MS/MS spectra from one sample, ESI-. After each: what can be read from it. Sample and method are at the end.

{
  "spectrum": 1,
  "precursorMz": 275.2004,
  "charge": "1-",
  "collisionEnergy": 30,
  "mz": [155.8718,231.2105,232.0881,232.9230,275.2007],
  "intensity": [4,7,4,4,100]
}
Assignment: Tentative composition C18H27O2-. Eluted at 1.2 min.

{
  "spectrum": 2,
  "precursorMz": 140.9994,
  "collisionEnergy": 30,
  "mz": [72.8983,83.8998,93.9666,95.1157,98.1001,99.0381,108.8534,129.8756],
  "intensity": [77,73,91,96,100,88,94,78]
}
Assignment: Likely inorganic or metal-containing ion. The spectrum may be mixed. Eluted at 1.7 min.

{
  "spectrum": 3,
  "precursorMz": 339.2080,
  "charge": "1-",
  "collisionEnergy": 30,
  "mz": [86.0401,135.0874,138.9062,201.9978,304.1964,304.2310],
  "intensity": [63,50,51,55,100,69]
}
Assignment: Composition C20H32ClO2-; not identified further. Another ion of the same compound would help confirm this. Eluted at 1.8 min.

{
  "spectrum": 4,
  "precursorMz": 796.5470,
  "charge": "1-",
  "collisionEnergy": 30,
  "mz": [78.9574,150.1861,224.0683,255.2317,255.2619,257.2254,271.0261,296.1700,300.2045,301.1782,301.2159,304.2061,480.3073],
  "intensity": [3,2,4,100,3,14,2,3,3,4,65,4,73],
  "annotation": ["","","C7H15NO5P-","C16H31O2-","","C19H29-","","","","","C20H29O2-","C22H26N-","C23H47NO7P-"]
}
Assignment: C44H79NO9P-; most likely C44H80NO9P as [M-H]-. No structure assigned. Eluted at 1.4 min.

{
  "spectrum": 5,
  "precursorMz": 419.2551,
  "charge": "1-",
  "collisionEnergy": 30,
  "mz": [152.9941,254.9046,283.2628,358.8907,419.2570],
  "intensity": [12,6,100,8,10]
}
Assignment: Formula candidates: C21H40O6P-, score 0.16. Eluted at 1.9 min.

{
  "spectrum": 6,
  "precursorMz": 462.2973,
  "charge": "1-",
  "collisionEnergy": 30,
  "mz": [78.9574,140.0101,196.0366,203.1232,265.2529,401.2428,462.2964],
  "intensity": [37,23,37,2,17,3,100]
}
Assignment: Composition C23H45NO6P-; not identified further. Eluted at 1.8 min.

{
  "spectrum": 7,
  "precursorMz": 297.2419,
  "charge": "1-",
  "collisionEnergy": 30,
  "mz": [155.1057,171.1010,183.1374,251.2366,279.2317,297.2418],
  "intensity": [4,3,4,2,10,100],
  "annotation": ["","C9H15O3-","C11H19O2-","C17H31O-","C18H31O2-","C18H33O3- (precursor)"]
}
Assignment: Tentative composition C18H33O3-. A better scan would help confirm this. Eluted at 0.8 min.

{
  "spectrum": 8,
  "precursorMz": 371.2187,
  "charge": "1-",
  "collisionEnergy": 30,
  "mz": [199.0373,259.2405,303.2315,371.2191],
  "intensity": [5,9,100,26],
  "annotation": ["C10H8NaO3-","","C20H31O2-","C21H32NaO4- (precursor)"]
}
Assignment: Tentative composition C21H32NaO4-. Likely class: Fatty Acyls. Another ion of the same compound would help confirm this. Eluted at 1.8 min.

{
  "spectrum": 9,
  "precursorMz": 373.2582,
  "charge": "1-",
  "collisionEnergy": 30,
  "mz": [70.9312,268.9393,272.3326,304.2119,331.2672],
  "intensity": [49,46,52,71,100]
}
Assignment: Tentative composition C20H37O6-. Some main peaks are unassigned, so the spectrum may be mixed. Eluted at 1.9 min.

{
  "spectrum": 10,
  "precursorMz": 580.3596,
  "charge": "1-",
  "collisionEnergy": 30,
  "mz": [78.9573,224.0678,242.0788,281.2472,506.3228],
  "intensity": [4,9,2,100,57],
  "annotation": ["","C7H15NO5P-","","C18H33O2-","C25H49NO7P-"]
}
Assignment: Tentatively the lipid LPC 18:1 (C26H52NO7P, [M+CH3COO]-). Eluted at 1.5 min.

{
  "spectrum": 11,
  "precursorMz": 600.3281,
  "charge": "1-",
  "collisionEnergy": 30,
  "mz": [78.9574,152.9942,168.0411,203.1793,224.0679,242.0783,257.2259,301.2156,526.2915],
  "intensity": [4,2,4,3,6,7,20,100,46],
  "annotation": ["","","","","C7H15NO5P-","C7H17NO6P-","C19H29-","C20H29O2-","C27H45NO7P-"]
}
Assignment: Tentatively the lipid LPC 20:5 (C28H48NO7P, [M+CH3COO]-). Eluted at 0.8 min.

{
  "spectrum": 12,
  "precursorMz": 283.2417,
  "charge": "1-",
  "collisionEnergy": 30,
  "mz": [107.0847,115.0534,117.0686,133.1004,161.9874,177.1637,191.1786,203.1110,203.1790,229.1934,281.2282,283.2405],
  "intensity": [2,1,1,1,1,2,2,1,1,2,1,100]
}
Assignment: Composition C21H31-; not identified further. Possibly formed in the source. Eluted at 1.6 min.

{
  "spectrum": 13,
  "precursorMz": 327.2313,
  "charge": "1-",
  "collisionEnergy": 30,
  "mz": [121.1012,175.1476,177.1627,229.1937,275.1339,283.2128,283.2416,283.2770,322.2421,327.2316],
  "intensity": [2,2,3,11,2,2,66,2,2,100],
  "annotation": ["","","","","","","C21H31-","","","C22H31O2- (precursor)"]
}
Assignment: Tentatively the lipid FA 22:6 (C22H32O2, [M-H]-). Eluted at 1.6 min.

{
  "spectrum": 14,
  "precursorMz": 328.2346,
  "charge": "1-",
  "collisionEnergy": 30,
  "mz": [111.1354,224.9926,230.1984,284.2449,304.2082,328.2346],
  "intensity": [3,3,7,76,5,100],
  "annotation": ["","","C10H24N5O-","C14H30N5O-","","C15H30N5O3- (precursor)"]
}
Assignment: C15H30N5O3-; most likely C15H31N5O3 as [M-H]-. No structure assigned. Likely class: Carboxylic acids and derivatives. Eluted at 1.6 min.

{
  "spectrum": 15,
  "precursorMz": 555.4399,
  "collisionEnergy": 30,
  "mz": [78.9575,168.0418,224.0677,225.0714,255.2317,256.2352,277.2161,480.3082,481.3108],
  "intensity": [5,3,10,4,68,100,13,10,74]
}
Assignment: Tentative composition C36H59O4-. Another ion of the same compound would help confirm this. Some main peaks are unassigned, so the spectrum may be mixed. The spectrum may be mixed. Eluted at 1.5 min.

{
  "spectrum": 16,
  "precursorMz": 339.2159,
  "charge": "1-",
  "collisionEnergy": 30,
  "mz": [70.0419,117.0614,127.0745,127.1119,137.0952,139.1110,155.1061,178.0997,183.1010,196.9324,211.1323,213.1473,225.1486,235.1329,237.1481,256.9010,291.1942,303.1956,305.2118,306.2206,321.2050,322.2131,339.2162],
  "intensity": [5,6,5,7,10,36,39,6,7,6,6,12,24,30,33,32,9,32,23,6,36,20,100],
  "annotation": ["","","","C8H15O-","","","C9H15O2-","C11H14O2-•","C10H15O3-","","C12H19O3-","","C13H21O3-","C14H19O3-","C14H21O3-","","C18H27O3-","C19H27O3-","","","C19H29O4-","C19H30O4-•","C19H31O5- (precursor)"]
}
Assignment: Tentative composition C19H31O5-. Eluted at 0.7 min.

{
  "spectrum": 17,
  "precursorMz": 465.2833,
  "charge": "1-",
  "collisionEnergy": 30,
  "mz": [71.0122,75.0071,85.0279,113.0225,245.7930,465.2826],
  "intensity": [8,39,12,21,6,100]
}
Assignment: Tentative composition C26H41O7-. Another ion of the same compound would help confirm this. Eluted at 0.7 min.

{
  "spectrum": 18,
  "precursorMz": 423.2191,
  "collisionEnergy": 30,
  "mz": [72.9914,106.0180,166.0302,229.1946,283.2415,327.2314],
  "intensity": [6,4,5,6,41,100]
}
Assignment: Formula candidates: C23H35O5S-, score 0.27. Eluted at 1.6 min.

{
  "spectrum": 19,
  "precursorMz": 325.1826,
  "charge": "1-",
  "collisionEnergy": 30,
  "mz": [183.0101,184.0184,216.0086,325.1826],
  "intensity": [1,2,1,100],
  "annotation": ["","C8H8O3S-•","","C18H29O3S- (precursor)"]
}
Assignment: C18H29O3S-; most likely C18H30O3S as [M-H]-. No structure assigned. Likely class: Benzene and substituted derivatives. A better scan would help confirm this. Eluted at 0.9 min.
Ranked candidates for C18H30O3S [M-H]-: 4-dodecan-2-ylbenzenesulfonic acid, CCCCCCCCCCC(C)c1ccc(S(=O)(=O)O)cc1 (0.16) | 4-dodecan-3-ylbenzenesulfonic acid, CCCCCCCCCC(CC)c1ccc(S(=O)(=O)O)cc1 (0.11) | 4-dodecan-4-ylbenzenesulfonic acid, CCCCCCCCC(CCC)c1ccc(S(=O)(=O)O)cc1 (0.05) | 4-dodecan-5-ylbenzenesulfonic acid, CCCCCCCC(CCCC)c1ccc(S(=O)(=O)O)cc1 (0.03) | other (0.65)

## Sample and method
Organism: Homo sapiens
Mass spectrometer: Thermo Q Exactive Plus Orbitrap
Time: time point 12
Material: jejunum lumen supernatant
Method: CSH, negative mode
This injection: factor: Time point 12
Data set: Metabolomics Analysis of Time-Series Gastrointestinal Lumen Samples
